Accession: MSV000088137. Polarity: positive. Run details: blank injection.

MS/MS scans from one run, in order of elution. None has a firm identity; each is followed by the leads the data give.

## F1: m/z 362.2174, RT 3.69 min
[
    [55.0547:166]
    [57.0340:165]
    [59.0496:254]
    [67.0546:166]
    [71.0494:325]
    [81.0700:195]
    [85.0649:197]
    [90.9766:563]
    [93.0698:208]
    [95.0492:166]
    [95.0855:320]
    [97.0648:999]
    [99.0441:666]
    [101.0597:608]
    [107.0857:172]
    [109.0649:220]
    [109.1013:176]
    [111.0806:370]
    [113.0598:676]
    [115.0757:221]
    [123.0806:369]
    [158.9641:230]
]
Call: Likely formula C17H28O7 ([M+NH4]+, ion C17H32NO7+). Confidence 0.85.
Peak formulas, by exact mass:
  m/z 115.0757 C6H11O2+
  m/z 113.0598 C6H9O2+
  m/z 111.0806 C7H11O+
  m/z 109.1013 C8H13+
  m/z 109.0649 C7H9O+
  m/z 107.0857 C8H11+
  m/z 101.0597 C5H9O2+
  m/z 99.0441 C5H7O2+
  m/z 97.0648 C6H9O+
  m/z 95.0855 C7H11+
  m/z 95.0492 C6H7O+
  m/z 93.0698 C7H9+
  m/z 85.0649 C5H9O+
  m/z 81.0700 C6H9+
  m/z 71.0494 C4H7O+
  m/z 67.0546 C5H7+
  m/z 59.0496 C3H7O+
  m/z 57.0340 C3H5O+
  m/z 55.0547 C4H7+

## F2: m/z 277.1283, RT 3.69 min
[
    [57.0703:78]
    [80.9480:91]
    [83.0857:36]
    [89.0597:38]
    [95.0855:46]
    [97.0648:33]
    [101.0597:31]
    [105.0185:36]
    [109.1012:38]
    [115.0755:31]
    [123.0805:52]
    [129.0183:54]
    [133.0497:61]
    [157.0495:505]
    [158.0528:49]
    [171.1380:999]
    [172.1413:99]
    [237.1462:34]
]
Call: Likely Triethyl citrate, CCOC(=O)CC(O)(CC(=O)OCC)C(=O)OCC (C12H20O7, [M+H]+). Confidence 0.70.
Peak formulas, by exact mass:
  m/z 171.1380 C10H19O2+ loss of C2H2O5
  m/z 157.0495 C7H9O4+ loss of C5H12O3
  m/z 133.0497 C5H9O4+ loss of C7H12O3
  m/z 129.0183 C5H5O4+ loss of C7H16O3
  m/z 95.0855 C7H11+ loss of C5H10O7
  m/z 57.0703 C4H9+
Chance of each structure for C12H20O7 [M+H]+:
  Triethyl citrate, CCOC(=O)CC(O)(CC(=O)OCC)C(=O)OCC 70%
  CCOC(=O)C1OC(C)(OCC)OC1C(=O)OCC 5%
  2,5-diethoxy-3-ethoxycarbonyl-5-oxopentanoic acid, CCOC(=O)CC(C(=O)OCC)C(OCC)C(=O)O 3%
  triethyl 1-hydroxypropane-1,2,3-tricarboxylate, CCOC(=O)CC(C(=O)OCC)C(O)C(=O)OCC 3%
  something else 19%

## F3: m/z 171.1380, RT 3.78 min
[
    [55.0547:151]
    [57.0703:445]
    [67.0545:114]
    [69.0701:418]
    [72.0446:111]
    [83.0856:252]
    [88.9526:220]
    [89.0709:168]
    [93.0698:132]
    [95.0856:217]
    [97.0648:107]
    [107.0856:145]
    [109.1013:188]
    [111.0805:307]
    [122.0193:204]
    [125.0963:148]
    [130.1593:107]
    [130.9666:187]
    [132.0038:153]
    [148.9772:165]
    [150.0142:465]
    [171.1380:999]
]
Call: Likely formula C10H18O2 ([M+H]+, ion C10H19O2+). Confidence 0.92.
Peak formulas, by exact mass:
  m/z 171.1380 C10H19O2+ precursor
  m/z 125.0963 C8H13O+ loss of C2H6O
  m/z 111.0805 C7H11O+ loss of C3H8O
  m/z 109.1013 C8H13+ loss of C2H6O2
  m/z 107.0856 C8H11+ loss of C2H8O2
  m/z 97.0648 C6H9O+ loss of C4H10O
  m/z 95.0856 C7H11+ loss of C3H8O2
  m/z 93.0698 C7H9+ loss of C3H10O2
  m/z 83.0856 C6H11+ loss of C4H8O2
  m/z 69.0701 C5H9+ loss of C5H10O2
  m/z 67.0545 C5H7+ loss of C5H12O2
  m/z 57.0703 C4H9+ loss of C6H10O2
  m/z 55.0547 C4H7+ loss of C6H12O2

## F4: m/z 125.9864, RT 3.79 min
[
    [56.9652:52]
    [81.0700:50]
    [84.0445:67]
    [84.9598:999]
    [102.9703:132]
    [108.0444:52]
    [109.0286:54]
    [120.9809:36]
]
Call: Probably not a sample metabolite as such: calcium adduct ion, CaC3H4NO2+. Confidence 0.65.

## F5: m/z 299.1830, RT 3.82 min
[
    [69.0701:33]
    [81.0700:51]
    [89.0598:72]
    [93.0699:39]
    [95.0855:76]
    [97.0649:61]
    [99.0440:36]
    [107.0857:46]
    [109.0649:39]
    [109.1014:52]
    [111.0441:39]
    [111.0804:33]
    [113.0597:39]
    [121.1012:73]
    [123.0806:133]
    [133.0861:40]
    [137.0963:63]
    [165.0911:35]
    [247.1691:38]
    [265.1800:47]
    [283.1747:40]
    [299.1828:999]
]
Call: Likely formula C14H28O5 ([M+Na]+, ion C14H28NaO5+). Likely class: Fatty Acyls. Another ion of the same compound would help confirm this. Confidence 0.84.
Peak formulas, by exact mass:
  m/z 299.1828 C14H28NaO5+ precursor
  m/z 137.0963 C9H13O+ loss of C5H15NaO4
  m/z 133.0861 C6H13O3+ loss of C8H15NaO2
  m/z 121.1012 C9H13+ loss of C5H15NaO5
  m/z 113.0597 C6H9O2+ loss of C8H19NaO3
  m/z 111.0804 C7H11O+ loss of C7H17NaO4
  m/z 111.0441 C6H7O2+ loss of C8H21NaO3
  m/z 109.1014 C8H13+ loss of C6H15NaO5
  m/z 109.0649 C7H9O+ loss of C7H19NaO4
  m/z 107.0857 C8H11+ loss of C6H17NaO5
  m/z 99.0440 C5H7O2+
  m/z 97.0649 C6H9O+
  m/z 95.0855 C7H11+
  m/z 93.0699 C7H9+
  m/z 89.0598 C4H9O2+
  m/z 81.0700 C6H9+
  m/z 69.0701 C5H9+

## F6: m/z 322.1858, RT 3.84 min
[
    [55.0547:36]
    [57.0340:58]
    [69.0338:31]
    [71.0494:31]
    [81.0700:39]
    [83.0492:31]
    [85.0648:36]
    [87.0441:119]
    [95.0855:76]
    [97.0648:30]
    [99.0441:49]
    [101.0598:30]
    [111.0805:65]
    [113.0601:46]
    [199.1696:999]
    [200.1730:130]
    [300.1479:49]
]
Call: Likely formula C14H24O7 ([M+NH4]+, ion C14H28NO7+). Confidence 0.80.
Peak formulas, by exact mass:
  m/z 199.1696 C12H23O2+ loss of C2H5NO5
  m/z 113.0601 C6H9O2+
  m/z 111.0805 C7H11O+
  m/z 99.0441 C5H7O2+
  m/z 95.0855 C7H11+
  m/z 87.0441 C4H7O2+
  m/z 57.0340 C3H5O+

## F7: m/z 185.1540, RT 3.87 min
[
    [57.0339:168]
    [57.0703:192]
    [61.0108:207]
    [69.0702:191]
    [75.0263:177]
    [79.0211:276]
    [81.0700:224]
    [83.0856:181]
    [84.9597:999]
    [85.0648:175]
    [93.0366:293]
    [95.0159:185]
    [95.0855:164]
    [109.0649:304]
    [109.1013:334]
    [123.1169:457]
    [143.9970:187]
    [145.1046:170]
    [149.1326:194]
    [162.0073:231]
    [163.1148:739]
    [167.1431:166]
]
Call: Likely formula C11H20O2 ([M+H]+, ion C11H21O2+). Some main peaks are unassigned, so the spectrum may be mixed.

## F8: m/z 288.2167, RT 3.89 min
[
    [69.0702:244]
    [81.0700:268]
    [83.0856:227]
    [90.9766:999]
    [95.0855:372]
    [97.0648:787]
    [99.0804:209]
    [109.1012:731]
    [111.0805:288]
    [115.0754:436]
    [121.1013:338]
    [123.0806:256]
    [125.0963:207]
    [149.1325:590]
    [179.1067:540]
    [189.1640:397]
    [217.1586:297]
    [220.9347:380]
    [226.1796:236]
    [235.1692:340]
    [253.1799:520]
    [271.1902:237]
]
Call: Composition C15H30NO4+; not identified further. Confidence 0.93.
Peak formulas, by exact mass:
  m/z 271.1902 C15H27O4+ loss of NH3
  m/z 253.1799 C15H25O3+ loss of H2O + NH3
  m/z 235.1692 C15H23O2+ loss of 2 H2O + NH3
  m/z 226.1796 C13H24NO2+ loss of C2H6O2
  m/z 217.1586 C15H21O+ loss of H9NO3
  m/z 189.1640 C14H21+ loss of CH9NO4
  m/z 149.1325 C11H17+ loss of C4H13NO4
  m/z 125.0963 C8H13O+ loss of C7H17NO3
  m/z 121.1013 C9H13+ loss of C6H17NO4
  m/z 115.0754 C6H11O2+ loss of C9H19NO2
  m/z 111.0805 C7H11O+ loss of C8H19NO3
  m/z 109.1012 C8H13+ loss of C7H17NO4
  m/z 99.0804 C6H11O+ loss of C9H19NO3
  m/z 97.0648 C6H9O+ loss of C9H21NO3
  m/z 95.0855 C7H11+ loss of C8H19NO4
  m/z 83.0856 C6H11+
  m/z 81.0700 C6H9+
  m/z 69.0702 C5H9+

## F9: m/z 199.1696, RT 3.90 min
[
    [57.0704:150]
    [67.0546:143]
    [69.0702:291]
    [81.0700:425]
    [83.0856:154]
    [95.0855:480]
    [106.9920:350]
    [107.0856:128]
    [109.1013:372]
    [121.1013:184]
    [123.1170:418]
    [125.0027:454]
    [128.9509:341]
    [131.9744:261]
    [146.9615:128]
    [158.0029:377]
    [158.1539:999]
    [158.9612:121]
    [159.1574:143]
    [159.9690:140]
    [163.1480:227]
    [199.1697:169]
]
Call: Composition C12H23O2+; not identified further. This scan alone may not settle the call. Some main peaks are unassigned, so the spectrum may be mixed.

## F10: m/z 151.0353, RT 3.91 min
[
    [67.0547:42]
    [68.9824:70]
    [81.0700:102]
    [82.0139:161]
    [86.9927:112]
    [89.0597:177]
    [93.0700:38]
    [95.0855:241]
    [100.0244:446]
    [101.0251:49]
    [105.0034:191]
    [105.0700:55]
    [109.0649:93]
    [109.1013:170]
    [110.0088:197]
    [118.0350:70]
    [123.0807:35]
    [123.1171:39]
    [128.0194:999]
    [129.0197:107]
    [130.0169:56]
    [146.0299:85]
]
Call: Probably not a sample metabolite as such: magnesium adduct ion, MgC5H7N2O2+. Confidence 0.79.

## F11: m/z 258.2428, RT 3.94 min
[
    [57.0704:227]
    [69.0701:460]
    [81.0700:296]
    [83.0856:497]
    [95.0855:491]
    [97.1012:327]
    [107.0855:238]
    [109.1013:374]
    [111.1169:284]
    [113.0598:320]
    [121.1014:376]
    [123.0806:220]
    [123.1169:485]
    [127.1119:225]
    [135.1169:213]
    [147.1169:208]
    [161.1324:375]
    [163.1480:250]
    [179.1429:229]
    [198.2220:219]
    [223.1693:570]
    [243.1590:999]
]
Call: Tentative composition C15H32NO2+. Confidence 0.87.
Peak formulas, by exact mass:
  m/z 198.2220 C13H28N+ loss of C2H4O2
  m/z 163.1480 C12H19+ loss of C3H13NO2
  m/z 135.1169 C10H15+ loss of C5H17NO2
  m/z 127.1119 C8H15O+ loss of C7H17NO
  m/z 123.1169 C9H15+ loss of C6H17NO2
  m/z 121.1014 C9H13+ loss of C6H19NO2
  m/z 113.0598 C6H9O2+ loss of C9H23N
  m/z 111.1169 C8H15+ loss of C7H17NO2
  m/z 109.1013 C8H13+ loss of C7H19NO2
  m/z 107.0855 C8H11+ loss of C7H21NO2
  m/z 97.1012 C7H13+ loss of C8H19NO2
  m/z 95.0855 C7H11+ loss of C8H21NO2
  m/z 83.0856 C6H11+ loss of C9H21NO2
  m/z 81.0700 C6H9+ loss of C9H23NO2
  m/z 69.0701 C5H9+ loss of C10H23NO2
  m/z 57.0704 C4H9+

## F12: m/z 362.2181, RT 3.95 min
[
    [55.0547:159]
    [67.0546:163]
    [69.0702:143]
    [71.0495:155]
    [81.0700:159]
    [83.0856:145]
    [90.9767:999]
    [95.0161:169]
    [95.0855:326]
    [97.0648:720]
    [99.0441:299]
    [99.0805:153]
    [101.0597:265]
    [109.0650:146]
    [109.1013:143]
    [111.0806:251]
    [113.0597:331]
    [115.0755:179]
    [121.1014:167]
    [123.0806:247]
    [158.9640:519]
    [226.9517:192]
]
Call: Likely formula C17H28O7 ([M+NH4]+, ion C17H32NO7+). Confidence 0.74.
Peak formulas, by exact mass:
  m/z 121.1014 C9H13+
  m/z 115.0755 C6H11O2+
  m/z 113.0597 C6H9O2+
  m/z 111.0806 C7H11O+
  m/z 109.1013 C8H13+
  m/z 109.0650 C7H9O+
  m/z 101.0597 C5H9O2+
  m/z 99.0805 C6H11O+
  m/z 99.0441 C5H7O2+
  m/z 97.0648 C6H9O+
  m/z 95.0855 C7H11+
  m/z 83.0856 C6H11+
  m/z 81.0700 C6H9+
  m/z 71.0495 C4H7O+
  m/z 69.0702 C5H9+
  m/z 67.0546 C5H7+
  m/z 55.0547 C4H7+

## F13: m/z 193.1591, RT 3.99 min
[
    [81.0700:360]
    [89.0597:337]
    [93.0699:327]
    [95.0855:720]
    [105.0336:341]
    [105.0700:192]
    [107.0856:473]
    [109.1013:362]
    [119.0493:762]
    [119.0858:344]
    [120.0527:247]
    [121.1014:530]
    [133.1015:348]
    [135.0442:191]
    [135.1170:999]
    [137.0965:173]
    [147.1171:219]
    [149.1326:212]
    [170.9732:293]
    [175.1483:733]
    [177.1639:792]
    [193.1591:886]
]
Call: Likely formula C13H20O ([M+H]+, ion C13H21O+). Confidence 0.71.
Peak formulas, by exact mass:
  m/z 193.1591 C13H21O+ precursor
  m/z 175.1483 C13H19+ loss of H2O
  m/z 149.1326 C11H17+ loss of C2H4O
  m/z 147.1171 C11H15+ loss of C2H6O
  m/z 137.0965 C9H13O+ loss of C4H8
  m/z 135.1170 C10H15+ loss of C3H6O
  m/z 133.1015 C10H13+ loss of C3H8O
  m/z 121.1014 C9H13+ loss of C4H8O
  m/z 119.0858 C9H11+ loss of C4H10O
  m/z 109.1013 C8H13+ loss of C5H8O
  m/z 107.0856 C8H11+ loss of C5H10O
  m/z 105.0700 C8H9+ loss of C5H12O
  m/z 95.0855 C7H11+ loss of C6H10O
  m/z 93.0699 C7H9+ loss of C6H12O
  m/z 81.0700 C6H9+ loss of C7H12O
Chance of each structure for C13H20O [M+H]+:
  CC(=O)CCC1=C(C)C=CCC1(C)C 13%
  3-Carene, 10-(acetylmethyl)-, CC(=O)CCC1=CCC2C(C1)C2(C)C 3%
  something else 84%

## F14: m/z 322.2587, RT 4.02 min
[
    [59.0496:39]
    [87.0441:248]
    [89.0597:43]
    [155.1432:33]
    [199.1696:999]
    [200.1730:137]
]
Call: Composition C16H36NO5+; not identified further. Some main peaks are unassigned, so the spectrum may be mixed.

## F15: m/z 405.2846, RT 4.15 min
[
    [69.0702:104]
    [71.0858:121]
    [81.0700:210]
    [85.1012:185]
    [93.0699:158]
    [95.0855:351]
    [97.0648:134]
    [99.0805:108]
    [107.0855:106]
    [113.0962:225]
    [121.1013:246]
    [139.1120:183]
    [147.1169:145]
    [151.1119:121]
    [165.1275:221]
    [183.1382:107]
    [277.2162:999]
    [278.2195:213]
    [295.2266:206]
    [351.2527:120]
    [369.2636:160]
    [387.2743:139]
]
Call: A weak lead: MG 18:1;O3, C21H40O7, [M+H]+. Confidence 0.53.
Peak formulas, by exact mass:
  m/z 387.2743 C21H39O6+ loss of H2O
  m/z 369.2636 C21H37O5+ loss of 2 H2O
  m/z 351.2527 C21H35O4+ loss of 3 H2O
  m/z 295.2266 C18H31O3+ loss of C3H10O4
  m/z 277.2162 C18H29O2+ loss of C3H12O5
  m/z 183.1382 C11H19O2+
  m/z 165.1275 C11H17O+
  m/z 151.1119 C10H15O+
  m/z 147.1169 C11H15+
  m/z 139.1120 C9H15O+
  m/z 121.1013 C9H13+
  m/z 113.0962 C7H13O+
  m/z 107.0855 C8H11+
  m/z 99.0805 C6H11O+
  m/z 97.0648 C6H9O+
  m/z 95.0855 C7H11+
  m/z 93.0699 C7H9+
  m/z 85.1012 C6H13+
  m/z 81.0700 C6H9+
  m/z 71.0858 C5H11+
  m/z 69.0702 C5H9+
